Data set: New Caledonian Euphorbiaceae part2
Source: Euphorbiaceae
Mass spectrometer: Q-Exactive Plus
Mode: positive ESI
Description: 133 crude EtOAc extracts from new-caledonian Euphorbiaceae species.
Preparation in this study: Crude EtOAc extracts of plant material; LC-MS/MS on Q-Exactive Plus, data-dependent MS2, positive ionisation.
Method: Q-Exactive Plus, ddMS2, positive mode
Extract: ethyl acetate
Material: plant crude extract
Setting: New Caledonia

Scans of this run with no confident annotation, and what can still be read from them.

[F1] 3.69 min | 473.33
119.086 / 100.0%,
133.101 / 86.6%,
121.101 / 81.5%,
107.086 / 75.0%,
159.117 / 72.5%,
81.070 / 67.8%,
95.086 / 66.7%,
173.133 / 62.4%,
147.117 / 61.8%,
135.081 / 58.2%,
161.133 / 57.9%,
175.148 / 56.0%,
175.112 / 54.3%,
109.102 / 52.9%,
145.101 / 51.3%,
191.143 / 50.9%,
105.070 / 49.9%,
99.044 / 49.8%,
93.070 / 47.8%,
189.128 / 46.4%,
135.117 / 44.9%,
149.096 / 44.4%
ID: Small ions: 149.096 C10H13O+, 135.081 C9H11O+, 119.086 C9H11+, 109.102 C8H13+, 107.086 C8H11+, 105.070 C8H9+, 99.044 C5H7O2+, 95.086 C7H11+, 93.070 C7H9+, 81.070 C6H9+.

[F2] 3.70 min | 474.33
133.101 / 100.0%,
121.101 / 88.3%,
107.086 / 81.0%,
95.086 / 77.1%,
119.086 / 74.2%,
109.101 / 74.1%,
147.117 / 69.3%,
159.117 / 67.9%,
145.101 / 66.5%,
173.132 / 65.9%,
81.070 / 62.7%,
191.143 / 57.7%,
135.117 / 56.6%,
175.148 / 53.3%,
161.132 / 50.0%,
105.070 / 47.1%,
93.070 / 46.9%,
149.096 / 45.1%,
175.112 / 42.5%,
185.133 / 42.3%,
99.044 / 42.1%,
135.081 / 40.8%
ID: Best ion formula, uncertain: C29H45O5+. What was isolated is the M+1 isotope of that ion.

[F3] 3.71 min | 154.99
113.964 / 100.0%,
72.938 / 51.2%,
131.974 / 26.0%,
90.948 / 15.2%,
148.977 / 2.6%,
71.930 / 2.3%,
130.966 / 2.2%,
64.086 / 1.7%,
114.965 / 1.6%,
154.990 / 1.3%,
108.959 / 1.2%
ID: Reads as inorganic or metal-containing ion.
